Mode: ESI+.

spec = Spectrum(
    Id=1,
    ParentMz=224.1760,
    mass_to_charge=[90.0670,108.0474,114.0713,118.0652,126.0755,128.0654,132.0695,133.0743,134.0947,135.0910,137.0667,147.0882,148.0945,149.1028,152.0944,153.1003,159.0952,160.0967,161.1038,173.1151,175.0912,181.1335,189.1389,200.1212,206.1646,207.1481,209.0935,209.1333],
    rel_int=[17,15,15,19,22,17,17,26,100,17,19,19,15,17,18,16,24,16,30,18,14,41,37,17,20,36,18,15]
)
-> Ion formula probably C12H22N3O+. Some main peaks are unassigned, so the spectrum may be mixed. RT 209 s.

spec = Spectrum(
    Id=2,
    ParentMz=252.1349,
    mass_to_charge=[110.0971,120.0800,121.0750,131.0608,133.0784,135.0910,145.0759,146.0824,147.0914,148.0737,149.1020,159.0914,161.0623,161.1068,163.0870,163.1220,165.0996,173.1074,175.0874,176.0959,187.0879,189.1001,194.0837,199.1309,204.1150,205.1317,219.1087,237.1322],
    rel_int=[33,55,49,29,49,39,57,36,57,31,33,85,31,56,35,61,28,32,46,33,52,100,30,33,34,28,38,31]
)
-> Ion formula probably C12H18N3O3+. This ion alone may not settle the call. RT 216 s.
Peaks: 110.0971 C7H12N+ (C5H6N2O3 lost); 120.0800 C8H10N+ (C4H8N2O3 lost); 121.0750 C7H9N2+ (C5H9NO3 lost); 131.0608 C8H7N2+ (C4H11NO3 lost); 135.0910 C8H11N2+ (C4H7NO3 lost); 145.0759 C9H9N2+ (C3H9NO3 lost); 147.0914 C9H11N2+ (C3H7NO3 lost); 159.0914 C10H11N2+ (C2H7NO3 lost); 161.1068 C10H13N2+ (C2H5NO3 lost); 163.0870 C9H11N2O+ (C3H7NO2 lost); 163.1220 C10H15N2+ (C2H3NO3 lost); 173.1074 C11H13N2+ (CH5NO3 lost); 175.0874 C10H11N2O+ (C2H7NO2 lost); 187.0879 C11H11N2O+ (CH7NO2 lost)

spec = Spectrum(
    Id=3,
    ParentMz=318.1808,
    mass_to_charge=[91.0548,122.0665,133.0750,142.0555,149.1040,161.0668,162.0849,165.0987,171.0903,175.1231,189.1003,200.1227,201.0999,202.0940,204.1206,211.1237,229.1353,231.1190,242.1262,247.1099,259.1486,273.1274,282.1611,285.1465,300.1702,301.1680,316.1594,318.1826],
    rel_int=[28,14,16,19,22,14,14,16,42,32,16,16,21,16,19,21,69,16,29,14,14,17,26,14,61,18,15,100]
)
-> Ion formula probably C17H24N3O3+. RT 220 s.

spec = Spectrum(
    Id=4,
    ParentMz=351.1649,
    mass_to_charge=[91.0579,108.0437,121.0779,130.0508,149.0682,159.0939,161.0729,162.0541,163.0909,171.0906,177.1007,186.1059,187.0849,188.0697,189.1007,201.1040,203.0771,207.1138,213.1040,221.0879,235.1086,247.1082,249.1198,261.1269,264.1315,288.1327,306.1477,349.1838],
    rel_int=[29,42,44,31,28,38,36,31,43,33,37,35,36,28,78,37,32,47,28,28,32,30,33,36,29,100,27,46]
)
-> No formula scored well. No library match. RT 220 s.

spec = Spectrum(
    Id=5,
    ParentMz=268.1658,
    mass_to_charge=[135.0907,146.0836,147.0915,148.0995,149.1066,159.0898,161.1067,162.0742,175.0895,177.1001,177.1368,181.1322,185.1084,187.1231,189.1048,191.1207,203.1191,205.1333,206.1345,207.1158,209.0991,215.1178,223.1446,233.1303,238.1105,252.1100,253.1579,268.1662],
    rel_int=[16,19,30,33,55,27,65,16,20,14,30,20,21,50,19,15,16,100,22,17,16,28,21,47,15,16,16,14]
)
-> Ion formula probably C13H22N3O3+. RT 227 s.
Peaks: 135.0907 C8H11N2+ (C5H11NO3 lost); 146.0836 C9H10N2+•; 147.0915 C9H11N2+ (C4H11NO3 lost); 148.0995 C9H12N2+•; 149.1066 C9H13N2+ (C4H9NO3 lost); 161.1067 C10H13N2+ (C3H9NO3 lost); 181.1322 C10H17N2O+ (C3H5NO2 lost); 185.1084 C12H13N2+ (CH9NO3 lost); 187.1231 C12H15N2+ (CH7NO3 lost); 203.1191 C12H15N2O+ (CH7NO2 lost); 205.1333 C12H17N2O+ (CH5NO2 lost); 215.1178 C13H15N2O+ (2 H2O + NH3 lost); 223.1446 C12H19N2O2+ (CH3NO lost); 268.1662 precursor

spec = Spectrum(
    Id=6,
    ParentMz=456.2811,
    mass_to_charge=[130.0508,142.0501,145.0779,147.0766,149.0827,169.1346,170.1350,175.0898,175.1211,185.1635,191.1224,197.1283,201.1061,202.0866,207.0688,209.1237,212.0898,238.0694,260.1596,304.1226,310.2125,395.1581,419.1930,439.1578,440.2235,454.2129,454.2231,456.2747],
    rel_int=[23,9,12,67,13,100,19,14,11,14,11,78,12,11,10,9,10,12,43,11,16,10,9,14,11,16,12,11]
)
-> Ion formula probably C21H38N5O6+. RT 235 s.
Peaks: 130.0508 C5H8NO3+; 142.0501 C6H8NO3+; 147.0766 C5H11N2O3+; 169.1346 C9H17N2O+; 197.1283 C10H17N2O2+; 202.0866 C12H12NO2+; 209.1237 C6H17N4O4+; 212.0898 C8H12N4O3+•; 260.1596 C11H22N3O4+ (C10H16N2O2 lost); 304.1226 C10H18N5O6+ (C11H20 lost); 310.2125 C16H28N3O3+ (C5H10N2O3 lost)

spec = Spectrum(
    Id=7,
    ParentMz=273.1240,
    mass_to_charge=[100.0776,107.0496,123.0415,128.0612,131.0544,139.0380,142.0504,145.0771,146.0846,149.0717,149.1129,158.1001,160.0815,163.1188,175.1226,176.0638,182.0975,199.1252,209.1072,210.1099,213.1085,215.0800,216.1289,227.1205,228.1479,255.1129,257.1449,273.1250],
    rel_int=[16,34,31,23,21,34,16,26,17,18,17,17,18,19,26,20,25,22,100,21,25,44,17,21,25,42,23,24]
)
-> Ion formula probably C15H17N2O3+. RT 262 s.
Peaks: 107.0496 C7H7O+ (C8H10N2O2 lost); 128.0612 C10H8+•; 139.0380 C7H7O3+ (C8H10N2 lost); 142.0504 C6H8NO3+ (C9H9N lost); 145.0771 C9H9N2+ (C6H8O3 lost); 146.0846 C9H10N2+•; 149.0717 C8H9N2O+ (C7H8O2 lost); 175.1226 C11H15N2+ (C4H2O3 lost); 182.0975 C13H12N+ (C2H5NO3 lost); 209.1072 C14H13N2+ (CH2O2 + H2O lost); 215.0800 C12H11N2O2+ (C3H6O lost); 255.1129 C15H15N2O2+ (H2O lost); 273.1250 precursor

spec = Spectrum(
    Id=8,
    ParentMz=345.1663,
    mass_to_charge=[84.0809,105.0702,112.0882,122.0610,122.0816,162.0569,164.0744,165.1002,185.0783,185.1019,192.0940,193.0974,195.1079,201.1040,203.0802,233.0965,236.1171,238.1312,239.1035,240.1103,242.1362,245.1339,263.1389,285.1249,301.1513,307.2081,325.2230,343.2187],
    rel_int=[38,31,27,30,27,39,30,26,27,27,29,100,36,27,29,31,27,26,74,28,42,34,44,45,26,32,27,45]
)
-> By mass alone: 122.0816 C4H12NO3+, 122.0610 C7H8NO+, 105.0702 C8H9+, 84.0809 C5H10N+. Commonly read as 84.0809 (lysine or pipecolate immonium), though other structures fit. No formula scored well. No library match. RT 265 s.

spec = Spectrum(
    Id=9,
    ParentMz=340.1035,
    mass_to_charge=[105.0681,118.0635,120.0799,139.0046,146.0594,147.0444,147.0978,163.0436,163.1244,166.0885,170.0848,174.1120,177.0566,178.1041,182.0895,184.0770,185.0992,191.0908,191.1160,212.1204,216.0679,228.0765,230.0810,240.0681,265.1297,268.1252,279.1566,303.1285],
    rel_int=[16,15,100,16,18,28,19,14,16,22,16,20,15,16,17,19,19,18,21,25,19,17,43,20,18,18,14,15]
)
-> Ion formula probably C15H18NO8+. A better scan would help confirm this. RT 270 s.

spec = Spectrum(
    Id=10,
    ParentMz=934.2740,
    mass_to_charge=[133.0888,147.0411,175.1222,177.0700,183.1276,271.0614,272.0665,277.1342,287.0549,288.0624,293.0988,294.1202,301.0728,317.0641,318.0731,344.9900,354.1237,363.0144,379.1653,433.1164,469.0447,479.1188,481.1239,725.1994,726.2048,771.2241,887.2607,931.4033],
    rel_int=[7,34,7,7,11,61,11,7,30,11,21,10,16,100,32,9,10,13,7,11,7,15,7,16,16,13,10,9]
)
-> [M]+ of C43H49O23; a weak lead is Petunidin-3-coumaroyl rutinoside-5-glucoside, COc1cc(-c2[o+]c3cc(O)cc(OC4OC(CO)C(O)C(O)C4O)c3cc2OC2OC(COC3OC(C)C(OC(=O)C=Cc4ccc(O)cc4)C(O)C3O)C(O)C(O)C2O)cc(O)c1O or something close to it. The selected precursor is its M+1 isotope peak. RT 294 s.

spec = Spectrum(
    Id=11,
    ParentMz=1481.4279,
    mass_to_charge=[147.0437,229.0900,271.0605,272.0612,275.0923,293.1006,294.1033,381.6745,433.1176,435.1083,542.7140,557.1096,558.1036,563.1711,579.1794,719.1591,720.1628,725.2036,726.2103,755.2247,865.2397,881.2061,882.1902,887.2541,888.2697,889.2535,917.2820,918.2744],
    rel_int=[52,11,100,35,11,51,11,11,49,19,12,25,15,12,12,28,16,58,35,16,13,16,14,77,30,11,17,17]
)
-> Ion formula probably C80H73O28+. Some main peaks are unassigned, so the spectrum may be mixed. RT 301 s.

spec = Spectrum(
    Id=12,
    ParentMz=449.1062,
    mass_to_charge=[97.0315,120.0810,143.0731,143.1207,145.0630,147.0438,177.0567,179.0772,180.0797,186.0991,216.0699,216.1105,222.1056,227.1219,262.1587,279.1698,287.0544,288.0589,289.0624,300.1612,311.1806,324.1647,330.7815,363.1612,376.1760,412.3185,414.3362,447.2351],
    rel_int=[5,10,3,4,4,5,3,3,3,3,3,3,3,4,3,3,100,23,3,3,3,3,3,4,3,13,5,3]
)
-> Losses from the precursor: C6H10O5 to 287.0544. By mass alone: 120.0810 C8H10N+. No formula scored well. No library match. RT 311 s.

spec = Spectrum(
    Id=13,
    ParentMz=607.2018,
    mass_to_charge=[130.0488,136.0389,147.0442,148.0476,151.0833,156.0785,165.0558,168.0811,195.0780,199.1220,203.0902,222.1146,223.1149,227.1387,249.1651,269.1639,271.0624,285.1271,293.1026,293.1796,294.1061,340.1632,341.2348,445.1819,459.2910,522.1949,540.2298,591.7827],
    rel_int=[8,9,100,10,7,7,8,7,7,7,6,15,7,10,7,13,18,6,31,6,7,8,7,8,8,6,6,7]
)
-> Ion formula probably C29H35O14+. A better scan would help confirm this. RT 316 s.
Peaks: 147.0442 C9H7O2+; 203.0902 C9H15O5+; 249.1651 C19H21+; 285.1271 C21H17O+; 293.1026 C15H17O6+; 445.1819 C24H29O8+ (C5H6O6 lost)

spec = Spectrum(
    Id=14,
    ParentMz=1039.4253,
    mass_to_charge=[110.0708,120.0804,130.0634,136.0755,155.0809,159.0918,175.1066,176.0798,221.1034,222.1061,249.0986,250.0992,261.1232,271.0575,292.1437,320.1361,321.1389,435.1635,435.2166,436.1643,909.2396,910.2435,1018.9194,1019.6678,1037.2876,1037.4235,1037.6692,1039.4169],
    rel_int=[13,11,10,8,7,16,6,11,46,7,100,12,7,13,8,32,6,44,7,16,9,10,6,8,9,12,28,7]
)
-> By mass alone: 120.0804 C8H10N+. No formula scored well. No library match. RT 328 s.

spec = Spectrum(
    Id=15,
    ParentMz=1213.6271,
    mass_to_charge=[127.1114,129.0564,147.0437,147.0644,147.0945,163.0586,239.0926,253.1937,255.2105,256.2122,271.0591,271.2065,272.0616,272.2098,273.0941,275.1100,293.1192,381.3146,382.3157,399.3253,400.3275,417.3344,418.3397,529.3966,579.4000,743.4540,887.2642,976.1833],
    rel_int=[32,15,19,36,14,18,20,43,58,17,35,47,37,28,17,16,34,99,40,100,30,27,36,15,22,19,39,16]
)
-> Likely formula C57H96O27 ([M+H]+, ion C57H97O27+). RT 329 s.
Peaks: 127.1114 C8H15O+; 147.0437 C9H7O2+; 147.0644 C6H11O4+; 239.0926 C12H15O5+; 253.1937 C19H25+; 255.2105 C19H27+; 271.0591 C15H11O5+; 271.2065 C19H27O+; 293.1192 C19H17O3+; 381.3146 C27H41O+; 399.3253 C27H43O2+; 417.3344 C27H45O3+; 743.4540 C39H67O13+; 887.2642 C35H51O26+

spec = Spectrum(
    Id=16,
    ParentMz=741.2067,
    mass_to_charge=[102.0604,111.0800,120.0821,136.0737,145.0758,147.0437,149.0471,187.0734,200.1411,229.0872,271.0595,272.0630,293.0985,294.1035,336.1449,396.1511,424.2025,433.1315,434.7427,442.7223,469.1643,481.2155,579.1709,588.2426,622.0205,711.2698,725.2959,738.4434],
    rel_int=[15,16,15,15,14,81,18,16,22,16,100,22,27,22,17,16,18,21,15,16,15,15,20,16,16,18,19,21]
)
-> By mass alone: 145.0758 C9H9N2+. No formula scored well. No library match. RT 331 s.

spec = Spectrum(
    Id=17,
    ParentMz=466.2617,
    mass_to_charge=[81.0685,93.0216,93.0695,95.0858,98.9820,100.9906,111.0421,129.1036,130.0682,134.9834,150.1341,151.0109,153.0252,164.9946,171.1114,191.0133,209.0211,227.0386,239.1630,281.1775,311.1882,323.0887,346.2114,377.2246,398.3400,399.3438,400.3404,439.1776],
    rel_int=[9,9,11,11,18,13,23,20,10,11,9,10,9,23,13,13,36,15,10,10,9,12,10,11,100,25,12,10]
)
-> By mass alone: 95.0858 C7H11+, 93.0695 C7H9+. No formula scored well. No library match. RT 351 s.

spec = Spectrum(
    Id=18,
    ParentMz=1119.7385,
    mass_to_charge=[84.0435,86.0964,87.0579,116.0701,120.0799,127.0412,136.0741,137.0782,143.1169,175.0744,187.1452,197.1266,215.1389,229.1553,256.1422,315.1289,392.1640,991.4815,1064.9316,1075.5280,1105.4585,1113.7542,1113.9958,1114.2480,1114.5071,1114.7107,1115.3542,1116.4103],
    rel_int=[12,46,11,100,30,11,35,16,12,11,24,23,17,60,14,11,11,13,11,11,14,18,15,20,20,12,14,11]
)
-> By mass alone: 116.0701 C5H10NO2+, 86.0964 C5H12N+. Commonly read as 86.0964 (leucine or isoleucine immonium), though other structures fit. No formula scored well. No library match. RT 397 s.

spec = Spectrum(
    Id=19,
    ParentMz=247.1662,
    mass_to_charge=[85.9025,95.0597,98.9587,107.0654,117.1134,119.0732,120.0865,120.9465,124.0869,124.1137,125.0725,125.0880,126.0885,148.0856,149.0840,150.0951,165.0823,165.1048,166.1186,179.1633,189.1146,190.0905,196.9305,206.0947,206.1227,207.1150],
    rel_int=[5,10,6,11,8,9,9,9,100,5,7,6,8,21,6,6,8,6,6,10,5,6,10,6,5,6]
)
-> Ion formula probably C12H19N6+. A better scan would help confirm this. RT 652 s.
Peaks: 95.0597 C5H7N2+ (C7H12N4 lost); 117.1134 C4H13N4+ (C8H6N2 lost); 124.0869 C6H10N3+ (C6H9N3 lost); 148.0856 C8H10N3+ (C4H9N3 lost); 189.1146 C10H13N4+ (C2H6N2 lost)

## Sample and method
Source: Solanum tuberosum
Acquired on: maXis Impact
Strain: All Red
Method: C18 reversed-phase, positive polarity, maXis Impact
Treatment: Fries
Flesh color: Red
Material: potato tuber
Data set: Potato Metabolites - C18-LC-MS/MS - Positive Polarity
Keywords: Potato metabolites
Repository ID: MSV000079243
